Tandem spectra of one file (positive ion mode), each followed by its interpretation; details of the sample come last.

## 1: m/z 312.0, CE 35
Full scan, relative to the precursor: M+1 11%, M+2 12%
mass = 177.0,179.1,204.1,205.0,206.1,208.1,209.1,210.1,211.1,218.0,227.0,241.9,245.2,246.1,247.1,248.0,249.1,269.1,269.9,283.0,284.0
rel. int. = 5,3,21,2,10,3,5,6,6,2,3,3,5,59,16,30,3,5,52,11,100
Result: Reads as inorganic or metal-containing ion. This scan alone may not settle the call. RT = 3360 s

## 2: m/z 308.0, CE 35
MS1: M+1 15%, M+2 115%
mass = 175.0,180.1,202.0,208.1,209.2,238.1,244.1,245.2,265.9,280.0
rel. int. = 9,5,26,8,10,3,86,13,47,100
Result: Reads as inorganic or metal-containing ion. This scan alone may not settle the call. RT = 3351 s

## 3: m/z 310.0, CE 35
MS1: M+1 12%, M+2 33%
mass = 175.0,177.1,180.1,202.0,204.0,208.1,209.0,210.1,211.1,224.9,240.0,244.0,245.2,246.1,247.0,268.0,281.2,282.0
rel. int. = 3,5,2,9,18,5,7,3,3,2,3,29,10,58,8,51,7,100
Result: Reads as inorganic or metal-containing ion. This scan alone may not settle the call. RT = 3358 s

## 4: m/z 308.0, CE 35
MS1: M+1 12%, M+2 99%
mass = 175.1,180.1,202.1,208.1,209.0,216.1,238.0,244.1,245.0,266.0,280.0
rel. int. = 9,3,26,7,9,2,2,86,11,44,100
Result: Reads as inorganic or metal-containing ion. This scan alone may not settle the call. RT = 3354 s

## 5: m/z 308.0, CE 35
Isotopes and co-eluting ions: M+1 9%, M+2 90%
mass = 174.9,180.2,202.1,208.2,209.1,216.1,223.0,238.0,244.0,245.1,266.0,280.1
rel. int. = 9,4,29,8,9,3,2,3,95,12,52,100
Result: Reads as inorganic or metal-containing ion. This scan alone may not settle the call. RT = 3355 s

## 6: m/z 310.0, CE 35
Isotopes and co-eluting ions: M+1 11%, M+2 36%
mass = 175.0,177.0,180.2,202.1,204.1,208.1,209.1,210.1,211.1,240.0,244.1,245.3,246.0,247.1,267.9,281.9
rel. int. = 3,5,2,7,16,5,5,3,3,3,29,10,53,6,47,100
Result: Reads as inorganic or metal-containing ion. This scan alone may not settle the call. RT = 3355 s

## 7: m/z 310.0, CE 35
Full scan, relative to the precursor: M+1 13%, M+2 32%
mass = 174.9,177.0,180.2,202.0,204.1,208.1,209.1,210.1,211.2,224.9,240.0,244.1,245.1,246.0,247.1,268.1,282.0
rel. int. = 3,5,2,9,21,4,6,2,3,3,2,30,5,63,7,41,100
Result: Reads as inorganic or metal-containing ion. This scan alone may not settle the call. RT = 3352 s

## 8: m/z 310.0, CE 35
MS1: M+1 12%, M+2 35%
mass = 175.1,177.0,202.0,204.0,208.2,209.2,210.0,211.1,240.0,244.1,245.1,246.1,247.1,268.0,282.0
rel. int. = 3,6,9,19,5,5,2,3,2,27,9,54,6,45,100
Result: Reads as inorganic or metal-containing ion. This scan alone may not settle the call. RT = 3360 s

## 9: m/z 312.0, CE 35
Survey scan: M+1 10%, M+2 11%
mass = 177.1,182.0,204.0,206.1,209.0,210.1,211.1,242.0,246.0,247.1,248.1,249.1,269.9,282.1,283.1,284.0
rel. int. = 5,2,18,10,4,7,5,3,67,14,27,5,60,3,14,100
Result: Reads as inorganic or metal-containing ion. This scan alone may not settle the call. RT = 3363 s

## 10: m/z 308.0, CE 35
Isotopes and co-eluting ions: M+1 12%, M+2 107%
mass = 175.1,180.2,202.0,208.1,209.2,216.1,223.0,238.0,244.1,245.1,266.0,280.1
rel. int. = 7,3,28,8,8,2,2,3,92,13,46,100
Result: Reads as inorganic or metal-containing ion. This scan alone may not settle the call. RT = 3360 s

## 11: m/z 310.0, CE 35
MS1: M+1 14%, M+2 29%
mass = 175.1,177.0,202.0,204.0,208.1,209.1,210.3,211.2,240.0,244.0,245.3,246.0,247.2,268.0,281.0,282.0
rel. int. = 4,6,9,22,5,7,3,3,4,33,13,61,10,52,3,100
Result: Reads as inorganic or metal-containing ion. This scan alone may not settle the call. RT = 3361 s

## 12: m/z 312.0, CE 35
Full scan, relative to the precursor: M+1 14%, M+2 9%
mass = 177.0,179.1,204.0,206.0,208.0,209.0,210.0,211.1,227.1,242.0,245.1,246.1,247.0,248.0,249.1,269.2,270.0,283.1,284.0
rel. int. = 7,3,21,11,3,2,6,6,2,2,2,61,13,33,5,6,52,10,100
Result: Reads as inorganic or metal-containing ion. This scan alone may not settle the call. RT = 3361 s

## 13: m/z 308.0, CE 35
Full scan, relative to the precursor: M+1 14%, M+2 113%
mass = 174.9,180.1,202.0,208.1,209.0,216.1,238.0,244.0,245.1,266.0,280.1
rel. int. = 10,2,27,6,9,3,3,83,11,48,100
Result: Reads as inorganic or metal-containing ion. This scan alone may not settle the call. RT = 3364 s

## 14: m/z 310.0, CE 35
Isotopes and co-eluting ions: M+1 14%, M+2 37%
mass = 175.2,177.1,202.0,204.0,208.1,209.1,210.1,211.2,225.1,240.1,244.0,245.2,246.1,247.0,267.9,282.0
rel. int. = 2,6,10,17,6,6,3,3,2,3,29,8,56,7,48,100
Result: Reads as inorganic or metal-containing ion. This scan alone may not settle the call. RT = 3363 s

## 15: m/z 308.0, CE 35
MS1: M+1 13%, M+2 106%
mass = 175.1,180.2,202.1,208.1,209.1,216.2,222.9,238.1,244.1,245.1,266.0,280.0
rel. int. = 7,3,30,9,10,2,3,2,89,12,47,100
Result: Reads as inorganic or metal-containing ion. This scan alone may not settle the call. RT = 3357 s

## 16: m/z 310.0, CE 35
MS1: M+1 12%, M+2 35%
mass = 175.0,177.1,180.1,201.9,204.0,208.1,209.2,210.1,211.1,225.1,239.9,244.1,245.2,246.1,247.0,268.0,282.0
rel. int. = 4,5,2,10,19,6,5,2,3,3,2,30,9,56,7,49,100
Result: Reads as inorganic or metal-containing ion. This scan alone may not settle the call. RT = 3364 s

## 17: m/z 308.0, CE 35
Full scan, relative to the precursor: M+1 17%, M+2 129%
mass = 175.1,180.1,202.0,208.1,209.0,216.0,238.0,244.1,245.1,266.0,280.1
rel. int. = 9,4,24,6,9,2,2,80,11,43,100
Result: Reads as inorganic or metal-containing ion. This scan alone may not settle the call. RT = 3361 s

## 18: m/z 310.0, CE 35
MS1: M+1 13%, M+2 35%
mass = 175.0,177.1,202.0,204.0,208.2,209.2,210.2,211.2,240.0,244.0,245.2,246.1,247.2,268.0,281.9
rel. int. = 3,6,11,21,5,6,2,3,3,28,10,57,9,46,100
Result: Reads as inorganic or metal-containing ion. This scan alone may not settle the call. RT = 3357 s

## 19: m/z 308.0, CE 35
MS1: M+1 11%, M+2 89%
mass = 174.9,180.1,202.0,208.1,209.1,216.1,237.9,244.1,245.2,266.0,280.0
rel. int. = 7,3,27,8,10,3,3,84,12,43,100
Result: Reads as inorganic or metal-containing ion. This scan alone may not settle the call. RT = 3358 s

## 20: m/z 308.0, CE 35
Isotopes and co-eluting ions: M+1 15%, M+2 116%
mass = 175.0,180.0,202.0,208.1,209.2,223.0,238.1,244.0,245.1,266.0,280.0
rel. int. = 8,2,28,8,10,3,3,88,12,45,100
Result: Reads as inorganic or metal-containing ion. This scan alone may not settle the call. RT = 3352 s

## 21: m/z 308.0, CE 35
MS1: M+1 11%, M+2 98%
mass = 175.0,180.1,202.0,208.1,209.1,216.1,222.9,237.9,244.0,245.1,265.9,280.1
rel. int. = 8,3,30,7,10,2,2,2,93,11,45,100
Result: Reads as inorganic or metal-containing ion. This scan alone may not settle the call. RT = 3362 s

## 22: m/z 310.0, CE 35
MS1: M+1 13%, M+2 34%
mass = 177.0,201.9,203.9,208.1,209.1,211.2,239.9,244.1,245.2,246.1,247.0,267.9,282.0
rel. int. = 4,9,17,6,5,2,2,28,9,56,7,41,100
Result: Reads as inorganic or metal-containing ion. This scan alone may not settle the call. RT = 3354 s

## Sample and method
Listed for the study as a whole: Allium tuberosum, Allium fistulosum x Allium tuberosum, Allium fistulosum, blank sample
Acquired on: LTQ-FT (Thermo Fisher Scientific)
Sample: cultivar: Nissatonegi; tissue: leaf; organism: Allium fistulosum
Data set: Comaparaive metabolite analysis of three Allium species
